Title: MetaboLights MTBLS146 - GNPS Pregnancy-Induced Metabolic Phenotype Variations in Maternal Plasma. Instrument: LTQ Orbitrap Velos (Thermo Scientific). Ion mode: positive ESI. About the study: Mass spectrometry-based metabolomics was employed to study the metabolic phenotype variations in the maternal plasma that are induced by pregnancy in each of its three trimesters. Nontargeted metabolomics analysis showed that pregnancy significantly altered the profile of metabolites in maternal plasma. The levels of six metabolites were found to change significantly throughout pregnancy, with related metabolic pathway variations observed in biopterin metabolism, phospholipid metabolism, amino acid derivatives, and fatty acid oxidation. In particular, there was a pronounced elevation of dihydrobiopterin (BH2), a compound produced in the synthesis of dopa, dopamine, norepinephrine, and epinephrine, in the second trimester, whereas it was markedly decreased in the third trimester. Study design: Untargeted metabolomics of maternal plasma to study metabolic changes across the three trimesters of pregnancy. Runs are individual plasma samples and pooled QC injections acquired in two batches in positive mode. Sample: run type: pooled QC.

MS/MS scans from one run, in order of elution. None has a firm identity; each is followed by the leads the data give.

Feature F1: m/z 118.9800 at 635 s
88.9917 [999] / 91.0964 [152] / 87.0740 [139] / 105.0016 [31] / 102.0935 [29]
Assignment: Likely inorganic or metal-containing ion. A better scan would help confirm this. Confidence 0.78.

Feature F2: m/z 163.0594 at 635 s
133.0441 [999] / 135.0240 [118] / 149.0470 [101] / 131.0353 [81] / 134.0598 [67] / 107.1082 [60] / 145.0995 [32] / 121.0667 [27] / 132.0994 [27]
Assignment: Best ion formula, uncertain: C6H11O5+. A better scan would help confirm this. Much of the strong signal is not assigned to this ion.

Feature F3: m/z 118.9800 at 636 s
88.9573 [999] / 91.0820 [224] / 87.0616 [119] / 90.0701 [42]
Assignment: Likely inorganic or metal-containing ion. A better scan would help confirm this. Confidence 0.78.

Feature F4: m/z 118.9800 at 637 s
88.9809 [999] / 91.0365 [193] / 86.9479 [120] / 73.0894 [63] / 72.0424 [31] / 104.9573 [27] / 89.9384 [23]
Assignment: Likely inorganic or metal-containing ion. A better scan would help confirm this. Confidence 0.78.

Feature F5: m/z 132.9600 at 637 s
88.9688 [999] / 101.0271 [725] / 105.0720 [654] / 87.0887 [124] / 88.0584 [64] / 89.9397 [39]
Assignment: Likely inorganic or metal-containing ion. A better scan would help confirm this. Confidence 0.78.

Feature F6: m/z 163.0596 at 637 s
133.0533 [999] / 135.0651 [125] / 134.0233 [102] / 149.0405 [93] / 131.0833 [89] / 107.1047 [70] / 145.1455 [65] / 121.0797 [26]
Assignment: Best ion formula, uncertain: C6H11O5+. Much of the strong signal is not assigned to this ion.

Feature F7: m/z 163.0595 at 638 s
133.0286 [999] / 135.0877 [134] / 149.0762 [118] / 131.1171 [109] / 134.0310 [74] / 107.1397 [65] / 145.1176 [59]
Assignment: Best ion formula, uncertain: C6H11O5+. A better scan would help confirm this. Much of the strong signal is not assigned to this ion.

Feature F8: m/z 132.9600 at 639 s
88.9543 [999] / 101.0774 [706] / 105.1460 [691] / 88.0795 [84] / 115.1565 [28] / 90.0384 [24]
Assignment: Likely inorganic or metal-containing ion. A better scan would help confirm this. Confidence 0.78.
